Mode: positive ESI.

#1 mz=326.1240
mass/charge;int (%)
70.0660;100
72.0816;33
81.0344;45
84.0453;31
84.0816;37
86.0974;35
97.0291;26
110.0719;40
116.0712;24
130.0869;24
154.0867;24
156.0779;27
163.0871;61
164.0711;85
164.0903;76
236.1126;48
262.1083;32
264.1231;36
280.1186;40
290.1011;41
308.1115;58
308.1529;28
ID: Precursor loses CH2O2 + H2O to 262.1083, C6H10O5 to 164.0711. Low-mass fragments fit 154.0867 C8H12NO2+, 130.0869 C6H12NO2+, 116.0712 C5H10NO2+, 110.0719 C5H8N3+, 97.0291 C5H5O2+, 86.0974 C5H12N+, 84.0816 C5H10N+, 84.0453 C4H6NO+, 81.0344 C5H5O+, 72.0816 C4H10N+, 70.0660 C4H8N+. Commonly read as 110.0719 (histidine immonium), 86.0974 (leucine or isoleucine immonium), 84.0816 (lysine or pipecolate immonium), though other structures fit. Eluted at 346 s.

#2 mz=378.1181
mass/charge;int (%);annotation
70.0659;5;C4H8N+
72.0816;3;C4H10N+
86.0972;4;C5H12N+
107.0496;3;C7H7O+
110.0719;3;
136.0762;2;
144.1023;5;C7H14NO2+
154.0867;3;C8H12NO2+
166.0507;4;C8H8NO3+
172.0760;3;C11H10NO+
178.0868;5;C10H12NO2+
246.0982;4;C10H16NO6+ (loss of C8H4O2)
288.0871;4;C15H14NO5+ (loss of C3H6O3)
294.1540;4;
317.0901;9;C16H15NO6+•
332.1137;3;C17H18NO6+ (loss of CH2O2)
332.1506;25;
335.1005;15;C16H17NO7+•
342.1752;3;
360.1082;62;C18H18NO7+ (loss of H2O)
361.1101;3;
378.1181;100;C18H20NO8+ precursor
ID: Best ion formula, uncertain: C18H20NO8+. Eluted at 346 s.

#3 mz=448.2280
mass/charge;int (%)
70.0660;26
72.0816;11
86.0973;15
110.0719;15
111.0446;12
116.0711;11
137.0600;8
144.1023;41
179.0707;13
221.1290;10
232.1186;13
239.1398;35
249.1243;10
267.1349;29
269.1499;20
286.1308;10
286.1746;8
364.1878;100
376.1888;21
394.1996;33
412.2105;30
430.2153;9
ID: Formula candidates: C19H34N3O9+ (93% of fragment height). Precursor loses 3 H2O to 394.1996. Low-mass fragments fit 144.1023 C7H14NO2+, 116.0711 C5H10NO2+, 111.0446 C6H7O2+, 110.0719 C5H8N3+, 86.0973 C5H12N+, 72.0816 C4H10N+, 70.0660 C4H8N+. Commonly read as 86.0973 (leucine or isoleucine immonium), 70.0660 (proline immonium), though other structures fit. Eluted at 346 s.

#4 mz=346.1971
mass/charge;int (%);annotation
70.0659;4;
72.0816;43;C4H10N+
84.0452;2;
86.0972;100;C5H12N+
97.0291;2;
185.1654;92;C10H21N2O+ (loss of C5H7NO5)
186.1688;2;
202.0716;3;
213.1604;10;C11H21N2O2+ (loss of C4H7NO4)
233.1136;6;C9H17N2O5+ (loss of C6H11NO)
247.1293;8;C10H19N2O5+ (loss of C5H9NO)
256.1294;3;
328.1381;2;
ID: Ion C15H28N3O6+, likely [M+H]+ of C15H27N3O6; structure open. Class: Polypeptides. Eluted at 346 s.
Chance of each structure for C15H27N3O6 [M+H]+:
Leu-Val-Asp, CC(C)CC(N)C(=O)NC(C(=O)NC(CC(=O)O)C(=O)O)C(C)C 30%
Ile-Val-Asp, CCC(C)C(N)C(=O)NC(C(=O)NC(CC(=O)O)C(=O)O)C(C)C 10%
none of these 60%

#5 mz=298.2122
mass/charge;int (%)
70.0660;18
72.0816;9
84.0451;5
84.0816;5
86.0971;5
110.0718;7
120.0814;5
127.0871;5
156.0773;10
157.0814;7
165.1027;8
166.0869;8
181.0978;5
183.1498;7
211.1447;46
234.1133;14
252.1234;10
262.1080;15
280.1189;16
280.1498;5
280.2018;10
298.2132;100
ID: Low-mass fragments fit 165.1027 C9H13N2O+, 156.0773 C6H10N3O2+, 127.0871 C6H11N2O+, 120.0814 C8H10N+, 110.0718 C5H8N3+, 86.0971 C5H12N+, 84.0816 C5H10N+, 84.0451 C4H6NO+, 72.0816 C4H10N+, 70.0660 C4H8N+. Commonly read as 110.0718 (histidine immonium), 70.0660 (proline immonium), though other structures fit. Eluted at 346 s.

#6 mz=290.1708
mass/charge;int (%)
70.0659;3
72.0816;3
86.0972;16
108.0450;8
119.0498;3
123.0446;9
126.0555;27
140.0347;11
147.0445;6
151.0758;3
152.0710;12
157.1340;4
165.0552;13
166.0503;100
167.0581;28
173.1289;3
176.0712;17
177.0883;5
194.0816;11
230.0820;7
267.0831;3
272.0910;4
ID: Ion formula C12H24N3O5+; adduct and structure open. A better scan would help confirm this. Eluted at 347 s.

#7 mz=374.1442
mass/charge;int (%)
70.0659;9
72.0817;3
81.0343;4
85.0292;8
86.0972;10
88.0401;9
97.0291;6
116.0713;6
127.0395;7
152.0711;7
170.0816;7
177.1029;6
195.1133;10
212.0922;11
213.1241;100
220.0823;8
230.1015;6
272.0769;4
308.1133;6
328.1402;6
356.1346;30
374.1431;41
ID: Precursor loses H2O to 356.1346, C6H10O5 to 212.0922. Low-mass fragments fit 152.0711 C8H10NO2+, 127.0395 C6H7O3+, 116.0713 C5H10NO2+, 97.0291 C5H5O2+, 88.0401 C3H6NO2+, 86.0972 C5H12N+, 85.0292 C4H5O2+, 70.0659 C4H8N+. Eluted at 347 s.

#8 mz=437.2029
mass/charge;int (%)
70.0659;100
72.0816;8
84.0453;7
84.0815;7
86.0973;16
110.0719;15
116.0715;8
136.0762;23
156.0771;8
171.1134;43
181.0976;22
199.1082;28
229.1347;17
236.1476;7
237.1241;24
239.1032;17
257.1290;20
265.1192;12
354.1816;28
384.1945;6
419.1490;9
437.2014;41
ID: Formula candidates: C20H29N4O7+ (93% of fragment height). Low-mass fragments fit 171.1134 C8H15N2O2+, 156.0771 C6H10N3O2+, 136.0762 C8H10NO+, 116.0715 C5H10NO2+, 110.0719 C5H8N3+, 86.0973 C5H12N+, 84.0815 C5H10N+, 84.0453 C4H6NO+, 72.0816 C4H10N+, 70.0659 C4H8N+. Commonly read as 136.0762 (tyrosine immonium), 110.0719 (histidine immonium), 86.0973 (leucine or isoleucine immonium), though other structures fit. Eluted at 347 s.

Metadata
Source given for the study: cereal vinegar sediment (food)
MS platform: Q Exactive HF-X
Method: positive mode, HSS T3, Q Exactive HF-X
Material: cereal vinegar sediment
Extract: 80% methanol
Project: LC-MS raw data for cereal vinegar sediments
Keywords: cereal vinegar sediment, LC-MS
